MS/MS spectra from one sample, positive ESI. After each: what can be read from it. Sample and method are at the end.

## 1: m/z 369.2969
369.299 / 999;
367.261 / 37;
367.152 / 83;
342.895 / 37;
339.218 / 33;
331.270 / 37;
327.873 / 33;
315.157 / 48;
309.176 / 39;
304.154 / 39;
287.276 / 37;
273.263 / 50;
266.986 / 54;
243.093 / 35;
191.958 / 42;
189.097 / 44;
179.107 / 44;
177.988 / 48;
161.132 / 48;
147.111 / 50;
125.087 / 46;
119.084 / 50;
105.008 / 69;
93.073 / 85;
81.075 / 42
Best ion formula, uncertain: C22H41O4+. This scan alone may not settle the call. Eluted at 7.2 min.

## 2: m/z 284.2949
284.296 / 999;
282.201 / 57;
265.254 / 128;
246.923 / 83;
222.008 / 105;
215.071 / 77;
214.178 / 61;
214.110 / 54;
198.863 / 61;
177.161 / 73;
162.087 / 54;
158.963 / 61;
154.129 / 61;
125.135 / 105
Best ion formula, uncertain: C18H38NO+. Eluted at 7.3 min.

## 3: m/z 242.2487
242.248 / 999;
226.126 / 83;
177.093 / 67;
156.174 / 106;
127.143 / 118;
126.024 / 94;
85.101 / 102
Best ion formula, uncertain: C15H32NO+. This scan alone may not settle the call. Eluted at 7.4 min.

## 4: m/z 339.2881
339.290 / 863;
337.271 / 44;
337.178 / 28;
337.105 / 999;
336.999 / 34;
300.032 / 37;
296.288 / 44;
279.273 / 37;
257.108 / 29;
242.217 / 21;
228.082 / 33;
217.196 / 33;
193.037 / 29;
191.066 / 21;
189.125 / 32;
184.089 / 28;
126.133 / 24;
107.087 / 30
Best ion formula, uncertain: C21H39O3+. This scan alone may not settle the call. Eluted at 7.4 min.

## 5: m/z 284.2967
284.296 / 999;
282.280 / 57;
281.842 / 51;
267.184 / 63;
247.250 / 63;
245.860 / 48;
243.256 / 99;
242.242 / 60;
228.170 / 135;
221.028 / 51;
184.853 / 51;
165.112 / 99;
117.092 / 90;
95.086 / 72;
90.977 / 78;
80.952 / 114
Best ion formula, uncertain: C18H38NO+. This scan alone may not settle the call. Eluted at 7.4 min.

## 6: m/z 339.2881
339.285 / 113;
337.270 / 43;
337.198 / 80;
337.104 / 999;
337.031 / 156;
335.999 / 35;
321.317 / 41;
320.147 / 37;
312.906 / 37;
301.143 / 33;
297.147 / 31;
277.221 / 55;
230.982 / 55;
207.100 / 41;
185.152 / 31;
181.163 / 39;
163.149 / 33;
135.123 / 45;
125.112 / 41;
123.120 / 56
Best ion formula, uncertain: C21H39O3+. This scan alone may not settle the call. Much of the strong signal is not assigned to this ion. Eluted at 7.4 min.

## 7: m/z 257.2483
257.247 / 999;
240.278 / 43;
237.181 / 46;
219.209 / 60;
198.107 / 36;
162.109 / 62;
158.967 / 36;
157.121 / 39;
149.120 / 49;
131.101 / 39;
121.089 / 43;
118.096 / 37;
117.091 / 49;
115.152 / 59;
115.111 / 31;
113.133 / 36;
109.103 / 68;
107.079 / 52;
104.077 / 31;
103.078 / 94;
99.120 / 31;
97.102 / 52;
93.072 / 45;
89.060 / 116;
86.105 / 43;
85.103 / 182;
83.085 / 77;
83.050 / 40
Ion formula C16H33O2+; adduct and structure open. Eluted at 7.4 min.

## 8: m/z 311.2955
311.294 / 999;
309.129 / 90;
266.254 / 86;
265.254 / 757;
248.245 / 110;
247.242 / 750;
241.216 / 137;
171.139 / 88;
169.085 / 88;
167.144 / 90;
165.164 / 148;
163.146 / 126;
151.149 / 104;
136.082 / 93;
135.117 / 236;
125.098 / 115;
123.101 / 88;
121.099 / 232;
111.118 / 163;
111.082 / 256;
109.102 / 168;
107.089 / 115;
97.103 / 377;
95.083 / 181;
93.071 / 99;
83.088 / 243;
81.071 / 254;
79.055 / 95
Ion formula C20H39O2+; adduct and structure open. This scan alone may not settle the call. Eluted at 7.5 min.

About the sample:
Species: Homo sapiens
Acquired on: impact
Preparation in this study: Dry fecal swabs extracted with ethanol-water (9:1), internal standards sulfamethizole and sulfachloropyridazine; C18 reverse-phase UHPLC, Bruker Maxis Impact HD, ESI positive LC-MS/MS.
Time: day 18
Extract: ethanol-water (9:1)
Material: feces
Clinical group: healthy
Method: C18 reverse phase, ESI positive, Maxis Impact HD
Project: Malawi Legume Study
